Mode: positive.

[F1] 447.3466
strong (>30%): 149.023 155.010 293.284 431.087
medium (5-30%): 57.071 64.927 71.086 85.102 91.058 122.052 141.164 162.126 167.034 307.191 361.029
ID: Ion C28H47O4+, likely [M+H]+ of C28H46O4; structure open. Class: Benzene and substituted derivatives. Confidence 0.87. Retention time: 24.3 min.
Assigned peaks: 57.071: C4H9+; 71.086: C5H11+; 85.102: C6H13+; 141.164: C10H21+; 149.023: C8H5O3+; 167.034: C8H7O4+; 293.284: C20H37O+; 307.191: C18H27O4+

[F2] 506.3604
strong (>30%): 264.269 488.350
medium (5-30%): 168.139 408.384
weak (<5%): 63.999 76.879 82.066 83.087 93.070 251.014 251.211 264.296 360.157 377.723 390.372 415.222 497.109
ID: Probably CerP 26:1;O2, C26H52NO6P, as [M+H]+. Confidence 0.80. Retention time: 24.9 min.
Assigned peaks: 168.139: C10H18NO+; 264.269: C18H34N+; 408.384: C26H50NO2+ (H3PO4 lost); 488.350: C26H51NO5P+ (H2O lost)

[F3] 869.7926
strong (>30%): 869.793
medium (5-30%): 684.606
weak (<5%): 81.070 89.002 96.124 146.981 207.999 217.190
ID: Best ion formula, uncertain: C55H106NaO5+. Retention time: 24.8 min.
Assigned peaks: 81.070: C6H9+; 869.793: C55H106NaO5+ precursor

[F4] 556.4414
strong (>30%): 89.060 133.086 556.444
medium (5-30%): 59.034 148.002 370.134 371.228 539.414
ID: Tentatively Octaethylene glycol monododecyl ether, CCCCCCCCCCCCOCCOCCOCCOCCOCCOCCOCCOCCO or a related isomer (C28H58O9, [M+NH4]+). Class: Organooxygen compounds. Confidence 0.52. Retention time: 24.4 min.
Assigned peaks: 89.060: C4H9O2+; 133.086: C6H13O3+; 371.228: C16H35O9+; 556.444: C28H62NO9+ precursor
Candidates for C28H58O9 [M+NH4]+, with the chance of each: Octaethylene glycol monododecyl ether, CCCCCCCCCCCCOCCOCCOCCOCCOCCOCCOCCOCCO (41%); something else (59%)

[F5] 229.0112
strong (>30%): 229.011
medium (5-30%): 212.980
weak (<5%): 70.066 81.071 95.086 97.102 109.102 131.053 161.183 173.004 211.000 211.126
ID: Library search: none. No formula scored well. Precursor loses H2O to 211.000. Retention time: 24.5 min.

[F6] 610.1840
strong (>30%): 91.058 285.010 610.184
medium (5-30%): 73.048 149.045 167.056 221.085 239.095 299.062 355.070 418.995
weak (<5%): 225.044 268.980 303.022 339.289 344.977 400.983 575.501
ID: Reads as siloxane background ion. Confidence 0.95. Retention time: 24.4 min.

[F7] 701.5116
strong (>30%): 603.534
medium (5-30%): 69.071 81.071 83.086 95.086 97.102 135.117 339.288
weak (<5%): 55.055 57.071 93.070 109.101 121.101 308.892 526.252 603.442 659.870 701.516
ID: The ion is C39H74O8P+. Retention time: 24.7 min.

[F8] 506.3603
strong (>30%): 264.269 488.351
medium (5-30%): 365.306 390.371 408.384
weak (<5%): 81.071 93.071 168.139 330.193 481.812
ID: Probably CerP 26:1;O2, C26H52NO6P, as [M+H]+. Confidence 0.80. Retention time: 24.5 min.
Assigned peaks: 264.269: C18H34N+; 365.306: C23H41O3+; 408.384: C26H50NO2+ (H3PO4 lost); 488.351: C26H51NO5P+ (H2O lost)

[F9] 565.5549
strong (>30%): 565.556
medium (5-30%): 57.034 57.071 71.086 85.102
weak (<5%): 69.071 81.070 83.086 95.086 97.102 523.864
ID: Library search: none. No formula scored well. Fragments with one fitting formula: 95.086 C7H11+, 85.102 C6H13+, 71.086 C5H11+. Retention time: 24.4 min.

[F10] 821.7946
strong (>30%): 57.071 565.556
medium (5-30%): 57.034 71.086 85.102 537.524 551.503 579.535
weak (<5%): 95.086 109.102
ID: Best ion formula, uncertain: C53H105O5+. Retention time: 24.5 min.
Assigned peaks: 57.034: C3H5O+; 57.071: C4H9+; 71.086: C5H11+; 85.102: C6H13+; 551.503: C35H67O4+; 565.556: C37H73O3+; 579.535: C37H71O4+

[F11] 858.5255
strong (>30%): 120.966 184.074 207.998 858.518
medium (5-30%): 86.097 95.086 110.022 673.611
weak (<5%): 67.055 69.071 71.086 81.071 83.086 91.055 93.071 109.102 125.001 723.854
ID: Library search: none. No formula scored well. Fragments with one fitting formula: 95.086 C7H11+, 86.097 C5H12N+. Retention time: 24.6 min.

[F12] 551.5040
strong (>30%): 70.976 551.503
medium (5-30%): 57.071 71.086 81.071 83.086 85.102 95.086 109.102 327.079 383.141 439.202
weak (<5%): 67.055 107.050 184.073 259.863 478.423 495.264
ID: Best ion formula, uncertain: C35H67O4+. The call may need more than this one scan. Confidence 0.52. Retention time: 24.6 min.
Assigned peaks: 57.071: C4H9+; 67.055: C5H7+; 71.086: C5H11+; 81.071: C6H9+; 83.086: C6H11+; 85.102: C6H13+; 95.086: C7H11+; 107.050: C7H7O+; 109.102: C8H13+; 551.503: C35H67O4+ precursor

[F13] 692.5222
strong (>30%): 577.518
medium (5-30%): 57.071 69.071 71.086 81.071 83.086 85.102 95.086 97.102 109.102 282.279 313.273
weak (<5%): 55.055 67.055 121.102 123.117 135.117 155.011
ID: The ion is C37H75NO8P+. Retention time: 24.6 min.

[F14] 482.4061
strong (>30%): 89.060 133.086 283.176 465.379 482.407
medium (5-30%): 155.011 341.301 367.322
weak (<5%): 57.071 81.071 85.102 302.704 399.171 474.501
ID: Ion C25H56NO7+, likely [M+NH4]+ of C25H52O7; structure open. Class: Organooxygen compounds. Confidence 0.88. Retention time: 24.3 min.
Assigned peaks: 57.071: C4H9+; 81.071: C6H9+; 283.176: C12H27O7+; 367.322: C23H43O3+; 465.379: C25H53O7+ (NH3 lost); 482.407: C25H56NO7+ precursor
Candidates for C25H52O7 [M+NH4]+, with the chance of each: CCCCCCCCCCCCCOCCOCCOCCOCCOCCOCCO (28%); CCCCCCCCCCCC(C)OCCOCCOCCOCCOCCOCCO (in silico) (6%); something else (66%)

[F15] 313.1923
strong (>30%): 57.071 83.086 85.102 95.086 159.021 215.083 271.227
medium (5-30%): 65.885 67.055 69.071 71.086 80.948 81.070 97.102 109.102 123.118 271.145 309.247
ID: Best ion formula, uncertain: C17H30O3P+. A better scan would help confirm this. Confidence 0.73. Retention time: 24.5 min.
Assigned peaks: 57.071: C4H9+; 67.055: C5H7+; 69.071: C5H9+; 71.086: C5H11+; 81.070: C6H9+; 83.086: C6H11+; 85.102: C6H13+; 95.086: C7H11+; 97.102: C7H13+; 109.102: C8H13+; 123.118: C9H15+; 159.021: C6H8O3P+; 215.083: C10H16O3P+ (C7H14 lost)

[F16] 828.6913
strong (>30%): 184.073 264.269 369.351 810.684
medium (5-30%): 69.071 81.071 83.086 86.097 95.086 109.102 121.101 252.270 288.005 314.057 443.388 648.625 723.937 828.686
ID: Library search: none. No formula scored well. Precursor loses H2O to 810.684. Fragments with one fitting formula: 121.101 C9H13+, 109.102 C8H13+, 95.086 C7H11+, 86.097 C5H12N+, 83.086 C6H11+, 81.071 C6H9+, 69.071 C5H9+. Retention time: 24.6 min.

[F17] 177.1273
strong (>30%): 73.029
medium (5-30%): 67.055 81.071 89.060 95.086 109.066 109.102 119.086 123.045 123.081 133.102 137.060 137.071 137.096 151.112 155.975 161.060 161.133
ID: The ion is C12H17O+. Some main peaks are unassigned, so the spectrum may be mixed. Retention time: 24.4 min.

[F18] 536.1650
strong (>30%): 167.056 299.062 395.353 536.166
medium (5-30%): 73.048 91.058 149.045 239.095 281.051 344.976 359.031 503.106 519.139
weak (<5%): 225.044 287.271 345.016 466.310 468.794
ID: Reads as siloxane background ion. Confidence 0.95. Retention time: 24.9 min.

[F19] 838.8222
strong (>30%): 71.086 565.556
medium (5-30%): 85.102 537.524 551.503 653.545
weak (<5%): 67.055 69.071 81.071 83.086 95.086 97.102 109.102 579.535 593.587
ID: Best ion formula, uncertain: C53H108NO5+. Retention time: 24.4 min.
Assigned peaks: 71.086: C5H11+; 85.102: C6H13+; 95.086: C7H11+; 537.524: C35H69O3+; 565.556: C37H73O3+

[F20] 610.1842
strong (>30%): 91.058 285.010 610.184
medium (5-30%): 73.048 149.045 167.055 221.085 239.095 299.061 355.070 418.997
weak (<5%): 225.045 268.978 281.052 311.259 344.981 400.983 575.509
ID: Reads as siloxane background ion. Confidence 0.95. Retention time: 24.8 min.

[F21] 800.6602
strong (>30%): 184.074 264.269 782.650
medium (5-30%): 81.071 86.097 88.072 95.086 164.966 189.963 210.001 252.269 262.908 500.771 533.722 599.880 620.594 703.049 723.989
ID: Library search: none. No formula scored well. Fragments with one fitting formula: 95.086 C7H11+, 81.071 C6H9+. Retention time: 24.9 min.

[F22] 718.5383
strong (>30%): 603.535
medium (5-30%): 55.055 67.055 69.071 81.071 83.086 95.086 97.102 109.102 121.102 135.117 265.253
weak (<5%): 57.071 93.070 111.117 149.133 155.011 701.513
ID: The ion is C39H77NO8P+. Class: Glycerophospholipids. Confidence 0.99. Retention time: 24.8 min.
Assigned peaks: 55.055: C4H7+; 57.071: C4H9+; 67.055: C5H7+; 69.071: C5H9+; 81.071: C6H9+; 83.086: C6H11+; 93.070: C7H9+; 95.086: C7H11+; 97.102: C7H13+; 109.102: C8H13+; 111.117: C8H15+; 121.102: C9H13+; 135.117: C10H15+; 149.133: C11H17+; 155.011: C3H8O5P+; 265.253: C18H33O+; 701.513: C39H74O8P+ (NH3 lost)

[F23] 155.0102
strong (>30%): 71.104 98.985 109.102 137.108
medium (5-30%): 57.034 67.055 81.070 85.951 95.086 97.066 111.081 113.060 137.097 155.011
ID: The ion is C3H8O5P+. Retention time: 24.4 min.

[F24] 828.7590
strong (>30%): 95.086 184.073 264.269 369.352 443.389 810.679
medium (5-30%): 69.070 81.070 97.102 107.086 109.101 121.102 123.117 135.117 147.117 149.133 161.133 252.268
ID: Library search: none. No formula scored well. Fragments with one fitting formula: 161.133 C12H17+, 149.133 C11H17+, 147.117 C11H15+, 135.117 C10H15+, 123.117 C9H15+, 121.102 C9H13+, 109.101 C8H13+, 107.086 C8H11+, 97.102 C7H13+, 95.086 C7H11+, 81.070 C6H9+, 69.070 C5H9+. Retention time: 24.7 min.

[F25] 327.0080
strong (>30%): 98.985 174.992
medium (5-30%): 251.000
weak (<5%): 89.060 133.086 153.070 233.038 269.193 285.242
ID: Best ion formula, uncertain: C9H19Cl3O4P+. Retention time: 24.5 min.

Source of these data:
Source: Mus musculus
MS platform: Q Exactive
Genotype: wild type
Material: whole brain
Method: reverse phase LC, Q Exactive, positive mode
Extract: chloroform lipid extract, 3x diluted
Project: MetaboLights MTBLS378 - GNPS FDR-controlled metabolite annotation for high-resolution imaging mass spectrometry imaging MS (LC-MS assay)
Tags: GNPS Metabolomics MetaboLights
MassIVE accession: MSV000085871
